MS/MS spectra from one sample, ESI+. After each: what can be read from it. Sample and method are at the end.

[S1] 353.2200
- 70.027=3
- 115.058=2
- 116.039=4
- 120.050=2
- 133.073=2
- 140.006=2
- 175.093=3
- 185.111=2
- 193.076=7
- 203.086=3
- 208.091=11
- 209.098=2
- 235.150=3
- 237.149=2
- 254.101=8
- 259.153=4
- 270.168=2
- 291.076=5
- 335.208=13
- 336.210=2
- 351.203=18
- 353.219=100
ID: Neutral losses: H2O to 335.208. RT = 245 s

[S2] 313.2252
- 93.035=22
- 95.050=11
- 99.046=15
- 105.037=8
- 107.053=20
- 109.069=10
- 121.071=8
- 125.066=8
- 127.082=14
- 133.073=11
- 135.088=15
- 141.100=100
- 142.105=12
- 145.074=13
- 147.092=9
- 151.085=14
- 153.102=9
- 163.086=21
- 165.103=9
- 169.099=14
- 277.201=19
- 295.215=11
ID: Neutral losses: H2O to 295.215. Fragments with one fitting formula: 165.103 C9H13N2O+, 153.102 C8H13N2O+, 147.092 C9H11N2+. RT = 248 s

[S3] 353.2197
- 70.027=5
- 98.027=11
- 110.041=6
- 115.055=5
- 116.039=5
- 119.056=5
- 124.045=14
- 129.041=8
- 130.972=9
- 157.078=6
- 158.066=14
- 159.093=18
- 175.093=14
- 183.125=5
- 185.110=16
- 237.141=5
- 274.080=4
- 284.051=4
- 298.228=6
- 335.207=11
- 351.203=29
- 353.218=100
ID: Neutral losses: H2O to 335.207. Fragments with one fitting formula: 115.055 C9H7+. RT = 249 s

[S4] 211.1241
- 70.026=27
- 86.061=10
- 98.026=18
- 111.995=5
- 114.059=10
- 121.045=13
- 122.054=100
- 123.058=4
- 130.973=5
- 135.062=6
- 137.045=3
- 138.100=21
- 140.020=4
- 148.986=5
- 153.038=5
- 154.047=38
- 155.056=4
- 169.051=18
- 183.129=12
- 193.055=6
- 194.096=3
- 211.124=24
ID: Neutral losses: CO to 183.129. RT = 254 s

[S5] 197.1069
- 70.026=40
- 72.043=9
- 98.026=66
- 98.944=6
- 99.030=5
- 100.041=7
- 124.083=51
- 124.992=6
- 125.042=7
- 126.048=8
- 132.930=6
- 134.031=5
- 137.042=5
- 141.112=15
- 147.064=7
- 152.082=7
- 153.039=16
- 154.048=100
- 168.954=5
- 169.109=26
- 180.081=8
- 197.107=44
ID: Unassigned. RT = 257 s

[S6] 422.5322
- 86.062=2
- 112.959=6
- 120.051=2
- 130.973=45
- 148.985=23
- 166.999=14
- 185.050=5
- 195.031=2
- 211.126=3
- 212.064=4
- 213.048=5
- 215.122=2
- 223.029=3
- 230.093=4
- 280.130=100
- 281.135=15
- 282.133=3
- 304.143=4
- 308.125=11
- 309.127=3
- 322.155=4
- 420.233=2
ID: Likely inorganic or metal-containing ion. A better scan would help confirm this. Estimated probability 0.78. RT = 269 s

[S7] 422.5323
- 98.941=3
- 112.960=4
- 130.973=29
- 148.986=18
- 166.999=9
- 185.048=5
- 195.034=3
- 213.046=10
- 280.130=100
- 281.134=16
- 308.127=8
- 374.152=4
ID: Likely inorganic or metal-containing ion. A better scan would help confirm this. Estimated probability 0.78. RT = 272 s

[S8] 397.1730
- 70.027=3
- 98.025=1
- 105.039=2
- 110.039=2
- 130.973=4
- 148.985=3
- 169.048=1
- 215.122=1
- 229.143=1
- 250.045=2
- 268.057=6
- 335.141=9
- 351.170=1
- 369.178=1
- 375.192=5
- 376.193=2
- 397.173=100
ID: Best ion formula, uncertain: C20H26N2NaO5+. A better scan would help confirm this. RT = 275 s

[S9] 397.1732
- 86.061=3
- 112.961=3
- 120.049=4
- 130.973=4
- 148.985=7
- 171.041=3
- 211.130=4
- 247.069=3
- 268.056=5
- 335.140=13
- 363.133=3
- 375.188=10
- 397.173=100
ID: Best ion formula, uncertain: C20H26N2NaO5+. A better scan would help confirm this. RT = 278 s

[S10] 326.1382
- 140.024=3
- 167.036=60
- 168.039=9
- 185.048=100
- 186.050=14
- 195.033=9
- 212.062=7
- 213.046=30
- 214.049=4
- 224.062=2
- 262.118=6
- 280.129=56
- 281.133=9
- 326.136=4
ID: C19H20NO4+; most likely C19H19NO4 as [M+H]+. No structure assigned. RT = 279 s

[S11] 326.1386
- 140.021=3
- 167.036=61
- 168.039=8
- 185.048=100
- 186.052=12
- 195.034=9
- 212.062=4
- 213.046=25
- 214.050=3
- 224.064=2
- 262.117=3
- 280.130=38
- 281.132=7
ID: C19H20NO4+; most likely C19H19NO4 as [M+H]+. No structure assigned. RT = 280 s

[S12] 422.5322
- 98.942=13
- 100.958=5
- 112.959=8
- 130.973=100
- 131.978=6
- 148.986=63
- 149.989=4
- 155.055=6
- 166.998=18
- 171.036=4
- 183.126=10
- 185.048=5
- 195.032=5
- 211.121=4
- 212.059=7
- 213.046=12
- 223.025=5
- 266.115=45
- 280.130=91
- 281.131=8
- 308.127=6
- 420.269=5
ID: Likely inorganic or metal-containing ion. A better scan would help confirm this. Estimated probability 0.78. RT = 282 s

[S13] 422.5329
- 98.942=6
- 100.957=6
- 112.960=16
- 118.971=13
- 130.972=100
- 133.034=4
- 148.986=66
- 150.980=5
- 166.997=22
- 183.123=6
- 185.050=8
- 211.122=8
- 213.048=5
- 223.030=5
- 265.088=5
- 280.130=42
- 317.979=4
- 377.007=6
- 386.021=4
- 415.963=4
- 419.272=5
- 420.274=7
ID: Likely inorganic or metal-containing ion. A better scan would help confirm this. Estimated probability 0.78. RT = 283 s

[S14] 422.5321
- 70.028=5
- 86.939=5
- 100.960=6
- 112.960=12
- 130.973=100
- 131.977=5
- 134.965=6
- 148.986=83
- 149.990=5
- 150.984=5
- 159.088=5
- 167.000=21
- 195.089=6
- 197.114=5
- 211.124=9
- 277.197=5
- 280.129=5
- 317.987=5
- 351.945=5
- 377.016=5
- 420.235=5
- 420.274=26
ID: Likely inorganic or metal-containing ion. Estimated probability 0.80. RT = 285 s

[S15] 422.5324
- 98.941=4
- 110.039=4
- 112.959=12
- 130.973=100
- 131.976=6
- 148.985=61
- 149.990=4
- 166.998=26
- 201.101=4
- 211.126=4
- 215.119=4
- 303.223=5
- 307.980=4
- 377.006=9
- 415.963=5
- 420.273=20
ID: Likely inorganic or metal-containing ion. Estimated probability 0.80. RT = 287 s

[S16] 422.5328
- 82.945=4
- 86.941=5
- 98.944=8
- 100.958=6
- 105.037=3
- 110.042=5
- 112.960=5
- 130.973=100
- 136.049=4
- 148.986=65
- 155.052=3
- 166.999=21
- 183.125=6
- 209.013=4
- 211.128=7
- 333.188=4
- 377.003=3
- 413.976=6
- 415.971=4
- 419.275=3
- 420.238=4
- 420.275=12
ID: Likely inorganic or metal-containing ion. Estimated probability 0.80. RT = 288 s

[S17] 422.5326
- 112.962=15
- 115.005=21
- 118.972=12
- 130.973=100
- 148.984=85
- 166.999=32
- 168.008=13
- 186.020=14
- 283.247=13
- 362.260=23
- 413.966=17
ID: Likely inorganic or metal-containing ion. Estimated probability 0.80. RT = 320 s

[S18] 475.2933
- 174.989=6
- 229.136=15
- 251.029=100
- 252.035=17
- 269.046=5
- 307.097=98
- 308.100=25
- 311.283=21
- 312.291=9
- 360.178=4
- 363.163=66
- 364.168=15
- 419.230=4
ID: Best ion formula, uncertain: C26H35N8O+. This ion alone may not settle the call. Much of the strong signal is not assigned to this ion. RT = 355 s

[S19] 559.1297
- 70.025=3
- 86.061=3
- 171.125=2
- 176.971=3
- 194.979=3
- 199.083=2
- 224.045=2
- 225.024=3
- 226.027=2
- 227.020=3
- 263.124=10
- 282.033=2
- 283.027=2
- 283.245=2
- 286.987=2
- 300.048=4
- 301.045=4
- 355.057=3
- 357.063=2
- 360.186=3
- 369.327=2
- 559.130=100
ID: Best ion formula, uncertain: C26H25ClN6NaO3S+. A better scan would help confirm this. Estimated probability 0.69. RT = 371 s.
Annotated peaks: m/z 86.061 C4H8NO+ | m/z 171.125 C7H15N4O+ | m/z 176.971 C7H3ClNaO2+ | m/z 199.083 C7H11N4O3+ | m/z 300.048 C19H10NOS+ | m/z 559.130 precursor
Candidates for C26H25ClN6O3S [M+Na]+, with the chance of each: N#CCCN(C1CCCC1)S(=O)(=O)c1ccc(Nc2ncc3c(n2)-c2ccc(Cl)cc2NC(=O)C3)cc1 (0.08) | [C-]#[N+]CCN(C1CCCC1)S(=O)(=O)c1ccc(Nc2ncc3c(n2)-c2ccc(Cl)cc2NC(=O)C3)cc1 (0.03) | something else (0.89)

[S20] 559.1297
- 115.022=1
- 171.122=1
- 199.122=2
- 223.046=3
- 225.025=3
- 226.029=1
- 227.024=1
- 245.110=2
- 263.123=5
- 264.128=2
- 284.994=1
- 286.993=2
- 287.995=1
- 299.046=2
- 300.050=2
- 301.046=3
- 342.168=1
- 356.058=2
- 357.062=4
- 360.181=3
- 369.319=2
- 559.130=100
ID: Best ion formula, uncertain: C26H25ClN6NaO3S+. A better scan would help confirm this. Estimated probability 0.69. RT = 374 s.
Annotated peaks: m/z 115.022 C5H7OS+ | m/z 342.168 C19H21N5Na+ | m/z 360.181 C21H22N5O+ loss of C5H3ClNNaO2S | m/z 559.130 precursor
Candidates for C26H25ClN6O3S [M+Na]+, with the chance of each: N#CCCN(C1CCCC1)S(=O)(=O)c1ccc(Nc2ncc3c(n2)-c2ccc(Cl)cc2NC(=O)C3)cc1 (0.08) | [C-]#[N+]CCN(C1CCCC1)S(=O)(=O)c1ccc(Nc2ncc3c(n2)-c2ccc(Cl)cc2NC(=O)C3)cc1 (0.03) | something else (0.89)

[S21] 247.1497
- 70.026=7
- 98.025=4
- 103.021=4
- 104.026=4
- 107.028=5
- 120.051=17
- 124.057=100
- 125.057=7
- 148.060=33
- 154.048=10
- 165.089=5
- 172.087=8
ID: No annotation. RT = 386 s

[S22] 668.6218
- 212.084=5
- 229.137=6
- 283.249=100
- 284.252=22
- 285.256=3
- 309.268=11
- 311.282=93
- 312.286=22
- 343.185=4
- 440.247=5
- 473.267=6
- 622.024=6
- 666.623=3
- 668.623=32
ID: Best ion formula, uncertain: C41H82NO5+. A better scan would help confirm this. RT = 391 s

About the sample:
Organism or sample type: Staphylococcus sp.
Instrument: impact HD
Setting: human skin isolate
Material: culture extract of skin isolate
Medium: TSB
Extract: SPE HLB, 100% MeOH elution
Dataset: Human Skin Microbiome Isolates
Accession: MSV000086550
